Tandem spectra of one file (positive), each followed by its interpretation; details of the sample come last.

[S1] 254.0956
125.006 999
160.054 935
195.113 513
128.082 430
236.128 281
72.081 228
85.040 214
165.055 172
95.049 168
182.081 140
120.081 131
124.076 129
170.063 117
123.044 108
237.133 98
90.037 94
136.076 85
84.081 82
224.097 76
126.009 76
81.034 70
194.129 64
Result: Tentative composition C11H16N3O2S+. Retention time: 0.4 min.
Annotated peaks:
- 195.113 = C10H15N2O2+ (loss of CHNS)
- 194.129 = C10H16N3O+ (loss of COS)
- 170.063 = C8H12NOS+ (loss of C3H4N2O)
- 160.054 = C5H10N3OS+ (loss of C6H6O)
- 136.076 = C8H10NO+ (loss of C3H6N2OS)
- 128.082 = C5H10N3O+ (loss of C6H6OS)
- 125.006 = C6H5OS+ (loss of C5H11N3O)
- 124.076 = C7H10NO+ (loss of C4H6N2OS)
- 123.044 = C7H7O2+ (loss of C4H9N3S)
- 120.081 = C8H10N+ (loss of C3H6N2O2S)
- 95.049 = C6H7O+ (loss of C5H9N3OS)
- 90.037 = C3H8NS+ (loss of C8H8N2O2)
- 85.040 = C3H5N2O+ (loss of C8H11NOS)
- 84.081 = C5H10N+ (loss of C6H6N2O2S)
- 81.034 = C5H5O+ (loss of C6H11N3OS)
- 72.081 = C4H10N+ (loss of C7H6N2O2S)

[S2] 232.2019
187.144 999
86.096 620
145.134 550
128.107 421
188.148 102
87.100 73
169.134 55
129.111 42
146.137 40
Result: Likely formula C11H22N2O2 ([M+NH4]+, ion C11H26N3O2+). Retention time: 0.7 min.
Annotated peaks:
- 187.144 = C9H19N2O2+ (loss of C2H7N)
- 169.134 = C9H17N2O+ (loss of C2H9NO)
- 145.134 = C7H17N2O+ (loss of C4H9NO)
- 128.107 = C7H14NO+ (loss of C4H12N2O)
- 86.096 = C5H12N+ (loss of C6H14N2O2)

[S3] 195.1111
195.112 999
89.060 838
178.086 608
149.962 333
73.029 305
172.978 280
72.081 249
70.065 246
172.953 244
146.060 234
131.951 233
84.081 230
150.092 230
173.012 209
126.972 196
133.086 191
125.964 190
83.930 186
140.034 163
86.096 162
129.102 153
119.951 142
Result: By mass alone: 133.086 C6H13O3+, 129.102 C6H13N2O+, 89.060 C4H9O2+, 86.096 C5H12N+, 84.081 C5H10N+, 73.029 C3H5O2+, 72.081 C4H10N+, 70.065 C4H8N+. Commonly read as 133.086 (polyethylene glycol unit), 89.060 (polyethylene glycol unit), 86.096 (leucine or isoleucine immonium), though other structures fit. Formula: undetermined. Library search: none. Retention time: 0.5 min.

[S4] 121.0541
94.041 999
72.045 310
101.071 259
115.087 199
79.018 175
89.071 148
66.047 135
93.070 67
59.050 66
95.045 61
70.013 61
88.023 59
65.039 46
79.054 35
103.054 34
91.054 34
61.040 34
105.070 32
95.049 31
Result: By mass alone: 79.018 C5H3O+, 59.050 C3H7O+. Formula: undetermined. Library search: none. Retention time: 0.5 min.

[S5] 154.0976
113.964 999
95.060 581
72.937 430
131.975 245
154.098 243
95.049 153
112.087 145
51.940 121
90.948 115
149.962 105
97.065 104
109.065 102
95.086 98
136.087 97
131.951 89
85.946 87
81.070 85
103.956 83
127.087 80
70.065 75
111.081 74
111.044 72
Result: The ion is C7H12N3O+. Much of the strong signal is not assigned to this ion. Retention time: 1.0 min.

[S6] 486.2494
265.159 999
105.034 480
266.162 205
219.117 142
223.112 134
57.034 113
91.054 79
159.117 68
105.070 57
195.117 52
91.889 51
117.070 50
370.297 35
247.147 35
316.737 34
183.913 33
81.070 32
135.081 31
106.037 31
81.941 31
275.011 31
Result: By mass alone: 159.117 C12H15+, 117.070 C9H9+, 105.070 C8H9+, 91.054 C7H7+, 57.034 C3H5O+. Formula: undetermined. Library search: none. Retention time: 3.5 min.

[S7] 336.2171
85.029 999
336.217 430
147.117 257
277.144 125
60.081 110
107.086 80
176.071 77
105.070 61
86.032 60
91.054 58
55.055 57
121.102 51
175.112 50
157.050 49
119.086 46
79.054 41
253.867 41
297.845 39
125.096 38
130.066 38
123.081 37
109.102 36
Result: A weak lead: CAR 12:4, C19H29NO4, [M+H]+. Retention time: 3.6 min.
Annotated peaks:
- 336.217 = C19H30NO4+ precursor
- 277.144 = C16H21O4+ (loss of C3H9N)
- 176.071 = C10H10NO2+ (loss of C9H20O2)
- 175.112 = C12H15O+ (loss of C7H15NO3)
- 157.050 = C7H9O4+ (loss of C12H21N)
- 147.117 = C11H15+ (loss of C8H15NO4)
- 121.102 = C9H13+
- 119.086 = C9H11+
- 107.086 = C8H11+
- 105.070 = C8H9+
- 91.054 = C7H7+
- 85.029 = C4H5O2+
- 79.054 = C6H7+
- 60.081 = C3H10N+
- 55.055 = C4H7+

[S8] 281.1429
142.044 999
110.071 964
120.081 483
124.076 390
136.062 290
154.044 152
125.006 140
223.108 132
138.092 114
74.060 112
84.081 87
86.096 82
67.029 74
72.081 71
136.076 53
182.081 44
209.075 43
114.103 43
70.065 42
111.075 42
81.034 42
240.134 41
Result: Tentative composition C13H21N4OS+. Another ion of the same compound would help confirm this. Retention time: 0.5 min.
Annotated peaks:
- 209.075 = C10H13N2OS+ (loss of C3H8N2)
- 154.044 = C6H8N3S+ (loss of C7H13NO)
- 142.044 = C5H8N3S+ (loss of C8H13NO)
- 138.092 = C8H12NO+ (loss of C5H9N3S)
- 136.076 = C8H10NO+ (loss of C5H11N3S)
- 125.006 = C6H5OS+ (loss of C7H16N4)
- 124.076 = C7H10NO+ (loss of C6H11N3S)
- 120.081 = C8H10N+ (loss of C5H11N3OS)
- 114.103 = C5H12N3+ (loss of C8H9NOS)
- 110.071 = C5H8N3+ (loss of C8H13NOS)
- 86.096 = C5H12N+ (loss of C8H9N3OS)
- 84.081 = C5H10N+ (loss of C8H11N3OS)
- 81.034 = C5H5O+
- 74.060 = C3H8NO+
- 72.081 = C4H10N+
- 70.065 = C4H8N+
- 67.029 = C3H3N2+

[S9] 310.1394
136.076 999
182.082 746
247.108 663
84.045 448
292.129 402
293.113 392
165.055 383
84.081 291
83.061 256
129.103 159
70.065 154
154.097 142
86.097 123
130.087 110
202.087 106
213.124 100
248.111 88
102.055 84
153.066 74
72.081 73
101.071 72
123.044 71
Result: [M+H]+ of C14H19N3O5; a weak lead is Gln-Tyr, NC(=O)CCC(N)C(=O)NC(Cc1ccc(O)cc1)C(=O)O or something close to it. Retention time: 0.5 min.
Possible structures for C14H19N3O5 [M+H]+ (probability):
- Gln-Tyr, NC(=O)CCC(N)C(=O)NC(Cc1ccc(O)cc1)C(=O)O, p=69%
- not listed, p=31%
Annotated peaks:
- 293.113 = C14H17N2O5+ (loss of NH3)
- 292.129 = C14H18N3O4+ (loss of H2O)
- 247.108 = C13H15N2O3+ (loss of CH5NO2)
- 213.124 = C10H17N2O3+ (loss of C4H3NO2)
- 202.087 = C12H12NO2+ (loss of C2H8N2O3)
- 182.082 = C9H12NO3+ (loss of C5H8N2O2)
- 165.055 = C9H9O3+ (loss of C5H11N3O2)
- 154.097 = C7H12N3O+ (loss of C7H8O4)
- 153.066 = C7H9N2O2+ (loss of C7H11NO3)
- 136.076 = C8H10NO+ (loss of C6H10N2O4)
- 130.087 = C6H12NO2+ (loss of C8H8N2O3)
- 129.103 = C6H13N2O+ (loss of C8H7NO4)
- 123.044 = C7H7O2+ (loss of C7H13N3O3)
- 102.055 = C4H8NO2+
- 101.071 = C4H9N2O+
- 86.097 = C5H12N+
- 84.081 = C5H10N+
- 84.045 = C4H6NO+
- 83.061 = C4H7N2+
- 72.081 = C4H10N+
- 70.065 = C4H8N+

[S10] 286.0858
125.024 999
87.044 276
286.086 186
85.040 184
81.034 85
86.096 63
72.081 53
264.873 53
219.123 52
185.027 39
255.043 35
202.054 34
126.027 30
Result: Tentative composition C11H16N3O4S+. Retention time: 1.4 min.
Annotated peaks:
- 286.086 = C11H16N3O4S+ precursor
- 125.024 = C6H5O3+ (loss of C5H11N3OS)
- 87.044 = C4H7O2+ (loss of C7H9N3O2S)
- 86.096 = C5H12N+ (loss of C6H4N2O4S)
- 85.040 = C3H5N2O+
- 81.034 = C5H5O+
- 72.081 = C4H10N+

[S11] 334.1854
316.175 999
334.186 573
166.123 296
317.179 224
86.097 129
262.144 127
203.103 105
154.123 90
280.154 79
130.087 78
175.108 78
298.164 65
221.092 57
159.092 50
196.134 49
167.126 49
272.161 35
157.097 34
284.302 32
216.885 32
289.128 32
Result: Likely formula C15H27NO7 ([M+H]+, ion C15H28NO7+). Retention time: 1.1 min.
Annotated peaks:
- 334.186 = C15H28NO7+ precursor
- 316.175 = C15H26NO6+ (loss of H2O)
- 298.164 = C15H24NO5+ (loss of 2 H2O)
- 280.154 = C15H22NO4+ (loss of 3 H2O)
- 262.144 = C15H20NO3+ (loss of H8O4)
- 196.134 = C11H18NO2+ (loss of C4H10O5)
- 166.123 = C10H16NO+ (loss of C5H12O6)
- 154.123 = C9H16NO+ (loss of C6H12O6)
- 130.087 = C6H12NO2+
- 86.097 = C5H12N+

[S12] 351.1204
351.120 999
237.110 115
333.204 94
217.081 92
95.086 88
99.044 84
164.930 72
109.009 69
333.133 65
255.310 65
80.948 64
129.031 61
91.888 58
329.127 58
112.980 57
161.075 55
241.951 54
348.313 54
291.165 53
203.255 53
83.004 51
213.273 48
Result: The ion is C19H20NaO5+. Another ion of the same compound would help confirm this. Retention time: 3.1 min.

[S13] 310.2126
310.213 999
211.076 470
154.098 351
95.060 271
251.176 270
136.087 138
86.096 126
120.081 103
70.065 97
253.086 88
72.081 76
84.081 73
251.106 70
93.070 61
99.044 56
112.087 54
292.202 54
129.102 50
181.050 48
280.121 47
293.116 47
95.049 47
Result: Tentative composition C16H28N3O3+. Retention time: 2.5 min.
Annotated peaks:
- 310.213 = C16H28N3O3+ precursor
- 292.202 = C16H26N3O2+ (loss of H2O)
- 251.176 = C14H23N2O2+ (loss of C2H5NO)
- 154.098 = C7H12N3O+ (loss of C9H16O2)
- 136.087 = C7H10N3+ (loss of C9H18O3)
- 129.102 = C6H13N2O+ (loss of C10H15NO2)
- 120.081 = C8H10N+ (loss of C8H18N2O3)
- 112.087 = C5H10N3+ (loss of C11H18O3)
- 99.044 = C5H7O2+
- 95.060 = C5H7N2+
- 95.049 = C6H7O+
- 93.070 = C7H9+
- 86.096 = C5H12N+
- 84.081 = C5H10N+
- 72.081 = C4H10N+
- 70.065 = C4H8N+

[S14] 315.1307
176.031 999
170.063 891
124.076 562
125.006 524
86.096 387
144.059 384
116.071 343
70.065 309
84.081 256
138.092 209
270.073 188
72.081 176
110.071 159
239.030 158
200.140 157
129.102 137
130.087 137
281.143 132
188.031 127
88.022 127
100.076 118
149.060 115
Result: Losses from the precursor: H2S to 281.143, C2H7N to 270.073. By mass alone: 138.092 C8H12NO+, 130.087 C6H12NO2+, 129.102 C6H13N2O+, 124.076 C7H10NO+, 116.071 C5H10NO2+, 110.071 C5H8N3+, 100.076 C5H10NO+, 86.096 C5H12N+, 84.081 C5H10N+, 72.081 C4H10N+, 70.065 C4H8N+. Commonly read as 110.071 (histidine immonium), 86.096 (leucine or isoleucine immonium), 84.081 (lysine or pipecolate immonium), though other structures fit. Formula: undetermined. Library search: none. Retention time: 0.5 min.

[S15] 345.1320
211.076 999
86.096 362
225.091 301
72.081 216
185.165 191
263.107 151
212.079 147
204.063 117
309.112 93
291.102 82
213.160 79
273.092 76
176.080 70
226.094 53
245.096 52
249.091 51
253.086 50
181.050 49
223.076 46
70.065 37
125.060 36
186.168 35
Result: By mass alone: 86.096 C5H12N+, 72.081 C4H10N+. Commonly read as 86.096 (leucine or isoleucine immonium), though other structures fit. Formula: undetermined. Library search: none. Retention time: 2.7 min.

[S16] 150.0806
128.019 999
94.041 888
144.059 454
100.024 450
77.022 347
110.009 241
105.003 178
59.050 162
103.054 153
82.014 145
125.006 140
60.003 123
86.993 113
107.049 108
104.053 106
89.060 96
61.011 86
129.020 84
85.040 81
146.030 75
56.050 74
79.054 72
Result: By mass alone: 107.049 C7H7O+, 103.054 C8H7+, 85.040 C3H5N2O+, 79.054 C6H7+, 56.050 C3H6N+. Formula: undetermined. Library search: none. Retention time: 0.6 min.

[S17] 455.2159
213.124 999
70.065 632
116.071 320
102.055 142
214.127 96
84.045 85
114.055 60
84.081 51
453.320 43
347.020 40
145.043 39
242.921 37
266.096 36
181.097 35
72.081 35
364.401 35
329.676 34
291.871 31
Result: By mass alone: 116.071 C5H10NO2+, 114.055 C5H8NO2+, 102.055 C4H8NO2+, 84.081 C5H10N+, 84.045 C4H6NO+, 70.065 C4H8N+. Commonly read as 70.065 (proline immonium), though other structures fit. Formula: undetermined. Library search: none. Retention time: 1.9 min.

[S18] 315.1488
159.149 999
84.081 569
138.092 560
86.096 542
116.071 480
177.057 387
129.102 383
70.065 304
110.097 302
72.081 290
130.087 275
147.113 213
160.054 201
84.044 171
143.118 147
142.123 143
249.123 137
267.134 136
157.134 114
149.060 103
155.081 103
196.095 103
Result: By mass alone: 159.149 C8H19N2O+, 157.134 C8H17N2O+, 155.081 C7H11N2O2+, 147.113 C6H15N2O2+, 143.118 C7H15N2O+, 142.123 C8H16NO+, 138.092 C8H12NO+, 130.087 C6H12NO2+, 129.102 C6H13N2O+, 116.071 C5H10NO2+, 110.097 C7H12N+, 86.096 C5H12N+, 84.081 C5H10N+, 84.044 C4H6NO+, 72.081 C4H10N+, 70.065 C4H8N+. Commonly read as 86.096 (leucine or isoleucine immonium), 84.081 (lysine or pipecolate immonium), 84.044 (glutamate or glutamine fragment), though other structures fit. Formula candidates: C13H23N4O3S+ (97% of fragment height); C21H19N2O+ (65% of fragment height). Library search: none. Retention time: 0.3 min.

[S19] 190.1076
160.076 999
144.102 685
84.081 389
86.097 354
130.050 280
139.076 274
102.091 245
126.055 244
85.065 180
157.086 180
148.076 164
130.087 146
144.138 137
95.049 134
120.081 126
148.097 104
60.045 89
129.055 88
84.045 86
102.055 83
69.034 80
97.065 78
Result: The ion is C8H16NO4+. Likely class: Carboxylic acids and derivatives. Retention time: 0.5 min.
Annotated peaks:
- 148.097 = C6H14NO3+ (loss of C2H2O)
- 144.102 = C7H14NO2+ (loss of CH2O2)
- 130.087 = C6H12NO2+ (loss of C2H4O2)
- 130.050 = C5H8NO3+ (loss of C3H8O)
- 129.055 = C6H9O3+ (loss of C2H7NO)
- 126.055 = C6H8NO2+ (loss of C2H8O2)
- 102.091 = C5H12NO+ (loss of C3H4O3)
- 102.055 = C4H8NO2+ (loss of C4H8O2)
- 97.065 = C6H9O+ (loss of C2H7NO3)
- 95.049 = C6H7O+ (loss of C2H9NO3)
- 86.097 = C5H12N+ (loss of C3H4O4)
- 85.065 = C5H9O+ (loss of C3H7NO3)
- 84.081 = C5H10N+ (loss of C3H6O4)
- 84.045 = C4H6NO+ (loss of C4H10O3)
- 69.034 = C4H5O+ (loss of C4H11NO3)
- 60.045 = C2H6NO+ (loss of C6H10O3)

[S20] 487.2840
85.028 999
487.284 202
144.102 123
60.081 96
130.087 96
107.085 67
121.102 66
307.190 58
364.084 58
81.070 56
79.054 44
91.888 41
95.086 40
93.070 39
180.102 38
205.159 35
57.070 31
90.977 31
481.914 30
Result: Formula candidates: C24H43N2O6S+ (85% of fragment height). If C24H43N2O6S+: main product ions: 307.190 C18H27O4+, 144.102 C7H14NO2+, 130.087 C6H12NO2+, 121.102 C9H13+, 107.085 C8H11+, 95.086 C7H11+, 85.028 C4H5O2+, 81.070 C6H9+, 79.054 C6H7+, 60.081 C3H10N+. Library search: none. Retention time: 3.6 min.

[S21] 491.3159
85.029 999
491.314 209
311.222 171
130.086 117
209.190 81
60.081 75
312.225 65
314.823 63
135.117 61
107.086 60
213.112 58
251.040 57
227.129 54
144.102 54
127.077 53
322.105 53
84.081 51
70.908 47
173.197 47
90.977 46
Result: By mass alone: 144.102 C7H14NO2+, 135.117 C10H15+, 130.086 C6H12NO2+, 107.086 C8H11+, 85.029 C4H5O2+, 84.081 C5H10N+, 60.081 C3H10N+. Commonly read as 85.029 (the acylcarnitine marker), though other structures fit. Formula: undetermined. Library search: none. Retention time: 3.9 min.

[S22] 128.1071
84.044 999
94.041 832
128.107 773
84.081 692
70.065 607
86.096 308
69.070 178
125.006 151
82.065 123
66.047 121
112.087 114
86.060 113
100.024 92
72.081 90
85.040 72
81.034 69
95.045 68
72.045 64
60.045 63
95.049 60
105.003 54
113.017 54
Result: Likely formula C7H13NO ([M+H]+, ion C7H14NO+). Retention time: 0.3 min.
Annotated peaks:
- 128.107 = C7H14NO+ precursor
- 86.096 = C5H12N+ (loss of C2H2O)
- 86.060 = C4H8NO+ (loss of C3H6)
- 84.081 = C5H10N+ (loss of C2H4O)
- 84.044 = C4H6NO+ (loss of C3H8)
- 82.065 = C5H8N+ (loss of C2H6O)
- 72.081 = C4H10N+ (loss of C3H4O)
- 72.045 = C3H6NO+ (loss of C4H8)
- 70.065 = C4H8N+ (loss of C3H6O)
- 69.070 = C5H9+ (loss of C2H5NO)
- 60.045 = C2H6NO+ (loss of C5H8)
